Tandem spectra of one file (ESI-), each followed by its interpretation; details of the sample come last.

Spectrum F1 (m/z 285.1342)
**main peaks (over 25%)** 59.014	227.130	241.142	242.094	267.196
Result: Composition C14H21O6-; not identified further. The spectrum may be mixed. It comes off at 11.1 min. Collision energy 30.

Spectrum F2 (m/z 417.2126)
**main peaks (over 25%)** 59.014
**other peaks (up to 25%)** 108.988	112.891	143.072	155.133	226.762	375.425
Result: Best ion formula, uncertain: C20H33O9-. Confidence 0.65. The spectrum may be mixed. It comes off at 11.1 min. Collision energy 30.
Fragment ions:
143.072 C7H11O3-
59.014 C2H3O2-

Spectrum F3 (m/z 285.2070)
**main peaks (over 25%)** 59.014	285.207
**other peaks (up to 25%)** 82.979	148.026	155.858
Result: Composition C16H29O4-; not identified further. The spectrum may be mixed. It comes off at 11.1 min. Collision energy 30.

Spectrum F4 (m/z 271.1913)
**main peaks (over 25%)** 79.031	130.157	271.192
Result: Composition C15H27O4-; not identified further. A better scan would help confirm this. The spectrum may be mixed. It comes off at 11.1 min. Collision energy 30.

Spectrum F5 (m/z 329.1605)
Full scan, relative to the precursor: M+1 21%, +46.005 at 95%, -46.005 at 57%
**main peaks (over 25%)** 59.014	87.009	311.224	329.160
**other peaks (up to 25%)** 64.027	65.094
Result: Best ion formula, uncertain: C16H25O7-. Confidence 0.67. It comes off at 11.1 min. Collision energy 30.
Fragment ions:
329.160 C16H25O7- precursor
87.009 C3H3O3-
59.014 C2H3O2-

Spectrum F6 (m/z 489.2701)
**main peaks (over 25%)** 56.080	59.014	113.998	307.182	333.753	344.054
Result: Best ion formula, uncertain: C24H41O10-. This ion alone may not settle the call. Some main peaks are unassigned, so the spectrum may be mixed. The spectrum may be mixed. It comes off at 11.1 min. Collision energy 30.

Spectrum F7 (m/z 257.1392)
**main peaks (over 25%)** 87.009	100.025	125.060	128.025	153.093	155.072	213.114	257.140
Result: Best ion formula, uncertain: C13H21O5-. Confidence 0.82. The spectrum may be mixed. It comes off at 11.1 min. Collision energy 30.
Fragment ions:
257.140 C13H21O5- precursor
213.114 C11H17O4- (loss of C2H4O)
155.072 C8H11O3-
153.093 C9H13O2-
125.060 C7H9O2-
87.009 C3H3O3-

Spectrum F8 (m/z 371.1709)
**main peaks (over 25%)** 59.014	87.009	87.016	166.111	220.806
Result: Best ion formula, uncertain: C18H27O8-. Confidence 0.72. The spectrum may be mixed. It comes off at 11.1 min. Collision energy 30.
Fragment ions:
87.009 C3H3O3-
59.014 C2H3O2-

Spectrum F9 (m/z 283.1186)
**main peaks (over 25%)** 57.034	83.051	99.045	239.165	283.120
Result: Composition C14H19O6-; not identified further. A better scan would help confirm this. Confidence 0.93. The spectrum may be mixed. It comes off at 11.1 min. Collision energy 30.
Fragment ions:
283.120 C14H19O6- precursor
99.045 C5H7O2-
83.051 C5H7O-
57.034 C3H5O-

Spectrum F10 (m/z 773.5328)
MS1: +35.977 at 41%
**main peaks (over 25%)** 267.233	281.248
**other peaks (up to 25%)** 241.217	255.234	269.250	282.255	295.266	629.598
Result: Best ion formula, uncertain: C42H78O10P-. It comes off at 11.1 min. Collision energy 30.
Fragment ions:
281.248 C18H33O2-
269.250 C17H33O2-
267.233 C17H31O2-
255.234 C16H31O2-
241.217 C15H29O2-

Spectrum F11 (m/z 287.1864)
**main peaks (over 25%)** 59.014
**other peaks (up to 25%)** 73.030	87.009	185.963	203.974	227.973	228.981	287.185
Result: Best ion formula, uncertain: C15H27O5-. This ion alone may not settle the call. Confidence 0.78. The spectrum may be mixed. It comes off at 11.1 min. Collision energy 30.
Fragment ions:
287.185 C15H27O5- precursor
87.009 C3H3O3-
73.030 C3H5O2-
59.014 C2H3O2-

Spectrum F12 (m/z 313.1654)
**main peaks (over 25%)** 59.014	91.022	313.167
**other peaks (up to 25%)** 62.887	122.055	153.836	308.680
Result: Composition C16H25O6-; not identified further. A better scan would help confirm this. The spectrum may be mixed. It comes off at 11.1 min. Collision energy 30.

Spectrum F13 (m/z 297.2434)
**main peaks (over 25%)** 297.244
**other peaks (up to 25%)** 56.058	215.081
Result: Best ion formula, uncertain: C18H33O3-. A better scan would help confirm this. The spectrum may be mixed. It comes off at 11.1 min. Collision energy 30.

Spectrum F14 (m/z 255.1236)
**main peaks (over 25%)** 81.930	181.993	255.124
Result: Best ion formula, uncertain: C13H19O5-. A better scan would help confirm this. The spectrum may be mixed. It comes off at 11.1 min. Collision energy 30.

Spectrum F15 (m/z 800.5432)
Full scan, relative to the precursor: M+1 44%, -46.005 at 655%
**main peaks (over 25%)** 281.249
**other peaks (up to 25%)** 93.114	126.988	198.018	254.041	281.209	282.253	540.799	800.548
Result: Best ion formula, uncertain: C43H79NO10P-. Likely class: Glycerophospholipids. Confidence 0.71. It comes off at 11.1 min. Collision energy 30.
Fragment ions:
800.548 C43H79NO10P- precursor
281.249 C18H33O2-

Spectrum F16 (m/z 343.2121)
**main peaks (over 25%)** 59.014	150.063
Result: Composition C18H31O6-; not identified further. A better scan would help confirm this. Confidence 0.97. The spectrum may be mixed. It comes off at 11.1 min. Collision energy 30.
Fragment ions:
59.014 C2H3O2-

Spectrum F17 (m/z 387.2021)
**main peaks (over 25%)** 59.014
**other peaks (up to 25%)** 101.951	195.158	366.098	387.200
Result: Best ion formula, uncertain: C19H31O8-. Confidence 0.90. The spectrum may be mixed. It comes off at 11.1 min. Collision energy 30.
Fragment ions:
387.200 C19H31O8- precursor
59.014 C2H3O2-

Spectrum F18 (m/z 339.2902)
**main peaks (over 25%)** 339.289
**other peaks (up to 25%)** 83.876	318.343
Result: Best ion formula, uncertain: C21H39O3-. A better scan would help confirm this. The spectrum may be mixed. It comes off at 11.1 min. Collision energy 30.

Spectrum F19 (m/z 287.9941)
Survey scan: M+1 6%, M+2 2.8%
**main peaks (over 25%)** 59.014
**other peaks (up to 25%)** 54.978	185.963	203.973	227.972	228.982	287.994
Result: Losses from the precursor: C2H4O2 to 227.972. Formula candidates: C8H8N3O5P2- 0.62. Top candidate: [M-H]- of C8H9N3O5P2. If C8H8N3O5P2-: fragment formulas: 227.972 C6H4N3O3P2-, 203.973 C4H4N3O3P2-, 59.014 C2H3O2-. It comes off at 11.1 min. Collision energy 30.

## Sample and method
Organism: Caenorhabditis elegans
Instrument: Thermo Orbitrap ID-X Tribrid
This injection: method: negative mode lipidomics, C18; material: whole worms (day 1 adults); time: day 1 adult; medium: NGM plates with OP50, 51 mM NaCl; genotype: wild type; sample source: C.Elegans tissue
Dataset: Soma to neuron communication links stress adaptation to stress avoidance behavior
